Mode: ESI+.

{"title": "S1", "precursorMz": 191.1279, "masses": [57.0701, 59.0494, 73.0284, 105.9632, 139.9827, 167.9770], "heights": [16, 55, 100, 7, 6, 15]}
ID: C9H19O4+; most likely C9H18O4 as [M+H]+. No structure assigned. Confidence 0.74. The spectrum may be mixed. Retention 13.3 min. Collision energy 30.
Chance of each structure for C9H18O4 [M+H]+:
2-(2-butoxyethoxy)ethyl formate, CCCCOCCOCCOC=O (0.13)
something else (0.87)
Assigned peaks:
m/z 73.0284 C3H5O2+
m/z 59.0494 C3H7O+
m/z 57.0701 C4H9+

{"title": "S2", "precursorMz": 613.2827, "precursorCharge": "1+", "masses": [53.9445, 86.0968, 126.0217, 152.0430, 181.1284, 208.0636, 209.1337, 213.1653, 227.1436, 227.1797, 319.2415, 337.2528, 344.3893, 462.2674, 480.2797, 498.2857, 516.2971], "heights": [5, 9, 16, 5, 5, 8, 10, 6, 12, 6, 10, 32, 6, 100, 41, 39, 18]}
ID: Composition C26H49N2O10S2+; not identified further. Class: Steroids and steroid derivatives. Confidence 0.93. Retention 13.1 min. Collision energy 30.
Assigned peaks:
m/z 480.2797 C22H42NO10+
m/z 227.1797 C17H23+
m/z 227.1436 C16H19O+
m/z 208.0636 C7H14NO4S+
m/z 126.0217 C2H8NO3S+
m/z 86.0968 C5H12N+

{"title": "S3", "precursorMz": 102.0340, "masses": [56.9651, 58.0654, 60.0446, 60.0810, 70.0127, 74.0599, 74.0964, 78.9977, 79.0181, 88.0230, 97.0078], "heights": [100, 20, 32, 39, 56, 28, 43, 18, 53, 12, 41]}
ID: No confident match or formula. The spectrum may be mixed. Retention 13.0 min. Collision energy 30.

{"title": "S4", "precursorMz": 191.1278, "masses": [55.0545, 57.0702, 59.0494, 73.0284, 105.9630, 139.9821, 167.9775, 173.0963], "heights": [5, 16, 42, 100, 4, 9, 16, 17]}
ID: C9H19O4+; most likely C9H18O4 as [M+H]+. No structure assigned. Confidence 0.74. The spectrum may be mixed. Retention 13.4 min. Collision energy 30.
Chance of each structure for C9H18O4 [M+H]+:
2-(2-butoxyethoxy)ethyl formate, CCCCOCCOCCOC=O (0.13)
something else (0.87)
Assigned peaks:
m/z 73.0284 C3H5O2+
m/z 59.0494 C3H7O+
m/z 57.0702 C4H9+
m/z 55.0545 C4H7+

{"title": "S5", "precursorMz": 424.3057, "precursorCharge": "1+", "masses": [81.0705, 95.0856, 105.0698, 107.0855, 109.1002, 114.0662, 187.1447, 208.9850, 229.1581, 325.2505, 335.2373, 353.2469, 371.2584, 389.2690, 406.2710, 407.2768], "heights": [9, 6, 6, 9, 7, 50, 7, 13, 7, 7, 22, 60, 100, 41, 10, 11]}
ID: [M+NH4]+ of C24H38O5; best candidate, uncertain: 7-Ketodeoxycholic acid, CC(CCC(=O)O)C1CCC2C3C(=O)CC4CC(O)CCC4(C)C3CC(O)C12C. Confidence 0.51. Retention 13.1 min. Collision energy 30.
Chance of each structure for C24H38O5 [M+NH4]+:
7-Ketodeoxycholic acid, CC(CCC(=O)O)C1CCC2C3C(=O)CC4CC(O)CCC4(C)C3CC(O)C12C (0.51)
CC(CCC(=O)O)C1CCC2C3C(O)CC4CC(O)CCC4(C)C3C(=O)CC12C (0.04)
something else (0.45)
Assigned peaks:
m/z 389.2690 C24H37O4+ (loss of H2O + NH3)
m/z 371.2584 C24H35O3+ (loss of 2 H2O + NH3)
m/z 353.2469 C24H33O2+ (loss of H9NO3)
m/z 335.2373 C24H31O+ (loss of H11NO4)
m/z 229.1581 C16H21O+
m/z 107.0855 C8H11+
m/z 105.0698 C8H9+
m/z 95.0856 C7H11+
m/z 81.0705 C6H9+

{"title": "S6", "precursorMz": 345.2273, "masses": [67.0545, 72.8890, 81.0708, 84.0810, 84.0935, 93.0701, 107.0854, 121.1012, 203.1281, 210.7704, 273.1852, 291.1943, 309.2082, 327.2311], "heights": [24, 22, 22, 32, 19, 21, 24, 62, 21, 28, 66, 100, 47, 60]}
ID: By mass alone: 121.1012 C9H13+, 107.0854 C8H11+, 93.0701 C7H9+, 84.0810 C5H10N+, 67.0545 C5H7+. Often a marker: 84.0810 (lysine or pipecolate immonium); isomers are possible. Retention 13.2 min. Collision energy 30.

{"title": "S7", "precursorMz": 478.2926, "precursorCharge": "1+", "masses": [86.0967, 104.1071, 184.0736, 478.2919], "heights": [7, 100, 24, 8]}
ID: C23H45NO7P+; most likely C23H44NO7P as [M+H]+. No structure assigned. Confidence 0.85. Retention 13.4 min. Collision energy 30.
Assigned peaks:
m/z 478.2919 C23H45NO7P+ precursor
m/z 184.0736 C5H15NO4P+
m/z 104.1071 C5H14NO+
m/z 86.0967 C5H12N+

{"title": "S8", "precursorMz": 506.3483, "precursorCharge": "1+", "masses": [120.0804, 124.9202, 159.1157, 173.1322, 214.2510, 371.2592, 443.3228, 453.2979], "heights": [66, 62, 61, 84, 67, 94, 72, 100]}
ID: Ion formula probably C29H48NO6+. Retention 13.1 min. Collision energy 30.

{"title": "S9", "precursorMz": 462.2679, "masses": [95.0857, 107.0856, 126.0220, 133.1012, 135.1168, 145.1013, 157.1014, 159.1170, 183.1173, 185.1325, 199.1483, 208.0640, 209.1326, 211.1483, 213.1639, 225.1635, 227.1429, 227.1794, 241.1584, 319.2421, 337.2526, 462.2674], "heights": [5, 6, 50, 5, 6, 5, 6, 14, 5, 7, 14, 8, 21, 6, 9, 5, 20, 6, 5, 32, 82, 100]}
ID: Ion formula probably C26H40NO4S+. Confidence 0.64. Retention 13.2 min. Collision energy 30.
Assigned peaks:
m/z 462.2674 C26H40NO4S+ precursor
m/z 337.2526 C24H33O+
m/z 319.2421 C24H31+
m/z 241.1584 C17H21O+
m/z 227.1794 C17H23+
m/z 227.1429 C16H19O+
m/z 225.1635 C17H21+
m/z 213.1639 C16H21+
m/z 211.1483 C16H19+
m/z 209.1326 C16H17+
m/z 208.0640 C7H14NO4S+
m/z 199.1483 C15H19+
m/z 185.1325 C14H17+
m/z 183.1173 C14H15+
m/z 159.1170 C12H15+
m/z 157.1014 C12H13+
m/z 145.1013 C11H13+
m/z 135.1168 C10H15+
m/z 133.1012 C10H13+
m/z 126.0220 C2H8NO3S+
m/z 107.0856 C8H11+
m/z 95.0857 C7H11+

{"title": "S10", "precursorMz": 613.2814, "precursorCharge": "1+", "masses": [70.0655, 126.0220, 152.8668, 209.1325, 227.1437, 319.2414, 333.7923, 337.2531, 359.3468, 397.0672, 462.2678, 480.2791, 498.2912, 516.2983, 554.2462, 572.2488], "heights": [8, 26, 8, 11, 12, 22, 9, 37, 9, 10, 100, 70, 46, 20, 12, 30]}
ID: Composition C26H49N2O10S2+; not identified further. Class: Steroids and steroid derivatives. Confidence 0.93. Retention 13.2 min. Collision energy 30.
Assigned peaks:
m/z 554.2462 C24H44NO9S2+ (loss of C2H5NO)
m/z 516.2983 C26H46NO7S+ (loss of H3NO3S)
m/z 498.2912 C23H48NO6S2+
m/z 480.2791 C22H42NO10+
m/z 227.1437 C16H19O+
m/z 126.0220 C2H8NO3S+
m/z 70.0655 C4H8N+

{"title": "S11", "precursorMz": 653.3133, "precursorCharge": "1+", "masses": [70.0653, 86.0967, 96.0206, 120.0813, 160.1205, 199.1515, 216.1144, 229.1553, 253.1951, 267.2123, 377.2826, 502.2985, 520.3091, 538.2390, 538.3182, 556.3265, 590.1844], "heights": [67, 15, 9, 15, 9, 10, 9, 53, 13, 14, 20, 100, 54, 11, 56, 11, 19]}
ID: By mass alone: 120.0813 C8H10N+, 86.0967 C5H12N+, 70.0653 C4H8N+. Often a marker: 70.0653 (proline immonium); isomers are possible. Retention 13.1 min. Collision energy 30.

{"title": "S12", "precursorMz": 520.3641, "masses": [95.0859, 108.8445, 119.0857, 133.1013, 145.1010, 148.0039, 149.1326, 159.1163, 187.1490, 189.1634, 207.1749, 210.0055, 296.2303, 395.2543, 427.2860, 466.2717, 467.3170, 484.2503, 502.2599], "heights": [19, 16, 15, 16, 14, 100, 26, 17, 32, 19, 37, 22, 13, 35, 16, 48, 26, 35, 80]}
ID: Ion formula probably C30H50NO6+. Confidence 0.78. Retention 13.3 min. Collision energy 30.
Assigned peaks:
m/z 467.3170 C30H43O4+ (loss of 2 H2O + NH3)
m/z 427.2860 C27H39O4+ (loss of C3H11NO2)
m/z 207.1749 C14H23O+
m/z 189.1634 C14H21+
m/z 187.1490 C14H19+
m/z 159.1163 C12H15+
m/z 149.1326 C11H17+
m/z 145.1010 C11H13+
m/z 133.1013 C10H13+
m/z 119.0857 C9H11+
m/z 95.0859 C7H11+

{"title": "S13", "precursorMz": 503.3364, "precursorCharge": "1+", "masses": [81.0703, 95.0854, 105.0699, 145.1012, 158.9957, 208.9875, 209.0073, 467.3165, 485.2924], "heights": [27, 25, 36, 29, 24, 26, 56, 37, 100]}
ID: Composition C30H47O6+; not identified further. This scan alone may not settle the call. Confidence 0.97. Retention 13.5 min. Collision energy 30.
Chance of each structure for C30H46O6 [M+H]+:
ilexgeninA, CC1CCC2(C(=O)O)CCC3(C)C(=CCC4C5(C)CCC(O)C(C)(C(=O)O)C5CCC43C)C2C1(C)O (0.04)
16-Hydroxygypsogenic acid, CC1(C)CCC2(C(=O)O)C(O)CC3(C)C(=CCC4C5(C)CCC(O)C(C)(C(=O)O)C5CCC43C)C2C1 (0.04)
CC1(CO)CCC2(C(=O)O)CCC3(C)C(=CCC4C5(C)CCC(O)C(C)(C(=O)O)C5CCC43C)C2C1 (0.03)
something else (0.89)
Assigned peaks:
m/z 467.3165 C30H43O4+ (loss of 2 H2O)
m/z 209.0073 C9H5O6+
m/z 145.1012 C11H13+
m/z 105.0699 C8H9+
m/z 95.0854 C7H11+
m/z 81.0703 C6H9+

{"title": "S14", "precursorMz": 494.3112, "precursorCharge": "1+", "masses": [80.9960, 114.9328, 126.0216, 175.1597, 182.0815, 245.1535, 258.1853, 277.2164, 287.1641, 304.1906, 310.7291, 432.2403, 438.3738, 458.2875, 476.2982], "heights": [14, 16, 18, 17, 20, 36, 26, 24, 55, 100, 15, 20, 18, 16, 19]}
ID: Ion formula probably C27H44NO7+. This scan alone may not settle the call. Confidence 0.74. Retention 13.3 min. Collision energy 30.
Assigned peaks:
m/z 304.1906 C18H26NO3+
m/z 287.1641 C18H23O3+
m/z 277.2164 C18H29O2+
m/z 258.1853 C17H24NO+
m/z 245.1535 C16H21O2+
m/z 182.0815 C9H12NO3+

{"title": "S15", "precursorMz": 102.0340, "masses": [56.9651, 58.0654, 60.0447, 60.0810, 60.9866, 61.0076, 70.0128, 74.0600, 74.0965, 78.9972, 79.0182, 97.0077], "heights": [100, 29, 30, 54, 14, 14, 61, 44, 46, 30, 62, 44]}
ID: No annotation. The spectrum may be mixed. Retention 13.3 min. Collision energy 30.

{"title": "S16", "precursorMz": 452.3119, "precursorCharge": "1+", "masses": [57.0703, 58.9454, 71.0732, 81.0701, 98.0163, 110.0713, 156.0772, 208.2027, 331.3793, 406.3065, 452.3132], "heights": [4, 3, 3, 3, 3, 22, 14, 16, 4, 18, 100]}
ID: C24H42N3O5+; most likely C24H41N3O5 as [M+H]+. No structure assigned. Confidence 0.77. Retention 13.4 min. Collision energy 30.
Chance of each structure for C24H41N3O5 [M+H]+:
O=C(O)CCCCCCCCCCCCCCCCC(=O)NC(Cc1cnc[nH]1)C(=O)O (in silico) (0.12)
O=C(CCCCCCCC1OC1CCCCCCCCO)NC(Cc1cnc[nH]1)C(=O)O (in silico) (0.07)
something else (0.81)
Assigned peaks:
m/z 452.3132 C24H42N3O5+ precursor
m/z 406.3065 C23H40N3O3+ (loss of CH2O2)
m/z 156.0772 C6H10N3O2+
m/z 110.0713 C5H8N3+
m/z 81.0701 C6H9+
m/z 57.0703 C4H9+

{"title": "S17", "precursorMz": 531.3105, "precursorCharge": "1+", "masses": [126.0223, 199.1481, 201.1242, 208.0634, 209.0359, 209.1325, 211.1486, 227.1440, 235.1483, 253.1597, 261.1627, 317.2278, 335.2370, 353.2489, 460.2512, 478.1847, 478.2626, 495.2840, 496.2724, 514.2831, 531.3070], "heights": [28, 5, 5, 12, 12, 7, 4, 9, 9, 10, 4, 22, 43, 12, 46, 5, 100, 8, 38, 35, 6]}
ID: C26H47N2O7S+; most likely C26H43NO7S as [M+NH4]+. No structure assigned. Confidence 0.97. Retention 13.0 min. Collision energy 30.
Chance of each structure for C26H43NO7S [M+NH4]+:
7-oxo-taurodeoxycholate, CC(CCC(=O)NCCS(=O)(=O)O)C1CCC2C3C(=O)CC4CC(O)CCC4(C)C3CC(O)C12C (0.30)
something else (0.70)
Assigned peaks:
m/z 531.3070 C26H47N2O7S+ precursor
m/z 514.2831 C26H44NO7S+ (loss of NH3)
m/z 496.2724 C26H42NO6S+ (loss of H2O + NH3)
m/z 478.2626 C26H40NO5S+ (loss of 2 H2O + NH3)
m/z 460.2512 C26H38NO4S+ (loss of H9NO3)
m/z 353.2489 C24H33O2+
m/z 261.1627 C12H25N2O2S+
m/z 253.1597 C18H21O+
m/z 227.1440 C16H19O+
m/z 211.1486 C16H19+
m/z 208.0634 C7H14NO4S+
m/z 201.1242 C9H17N2O3+
m/z 199.1481 C15H19+
m/z 126.0223 C2H8NO3S+

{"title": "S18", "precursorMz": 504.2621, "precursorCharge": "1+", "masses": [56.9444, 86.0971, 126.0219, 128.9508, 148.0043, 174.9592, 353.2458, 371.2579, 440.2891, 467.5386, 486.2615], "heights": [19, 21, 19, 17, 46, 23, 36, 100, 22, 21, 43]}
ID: Ion formula probably C24H42NO8S+. This scan alone may not settle the call. Retention 13.1 min. Collision energy 30.

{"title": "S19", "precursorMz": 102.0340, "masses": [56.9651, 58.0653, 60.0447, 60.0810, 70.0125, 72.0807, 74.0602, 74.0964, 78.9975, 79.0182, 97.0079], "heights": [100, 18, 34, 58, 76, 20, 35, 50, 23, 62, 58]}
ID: Unknown. The spectrum may be mixed. Retention 13.4 min. Collision energy 30.

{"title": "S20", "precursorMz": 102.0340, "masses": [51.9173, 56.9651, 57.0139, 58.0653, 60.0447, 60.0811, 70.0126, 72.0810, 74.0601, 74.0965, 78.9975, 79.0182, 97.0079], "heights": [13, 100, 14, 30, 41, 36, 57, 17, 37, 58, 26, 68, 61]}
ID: Unassigned. The spectrum may be mixed. Retention 13.1 min. Collision energy 30.

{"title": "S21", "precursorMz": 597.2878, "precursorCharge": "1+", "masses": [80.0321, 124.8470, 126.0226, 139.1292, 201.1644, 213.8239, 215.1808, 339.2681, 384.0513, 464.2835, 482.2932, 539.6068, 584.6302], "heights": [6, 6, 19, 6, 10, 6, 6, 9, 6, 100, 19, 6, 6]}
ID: Composition C26H49N2O9S2+; not identified further. This scan alone may not settle the call. Retention 13.0 min. Collision energy 30.

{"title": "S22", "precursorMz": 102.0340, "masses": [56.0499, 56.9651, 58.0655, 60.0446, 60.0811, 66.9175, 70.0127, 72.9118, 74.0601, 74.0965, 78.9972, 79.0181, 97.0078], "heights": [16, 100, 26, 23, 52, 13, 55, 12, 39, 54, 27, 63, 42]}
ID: Not annotated. The spectrum may be mixed. Retention 13.2 min. Collision energy 30.

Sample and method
Acquired on: Thermo Q Exactive Orbitrap
Study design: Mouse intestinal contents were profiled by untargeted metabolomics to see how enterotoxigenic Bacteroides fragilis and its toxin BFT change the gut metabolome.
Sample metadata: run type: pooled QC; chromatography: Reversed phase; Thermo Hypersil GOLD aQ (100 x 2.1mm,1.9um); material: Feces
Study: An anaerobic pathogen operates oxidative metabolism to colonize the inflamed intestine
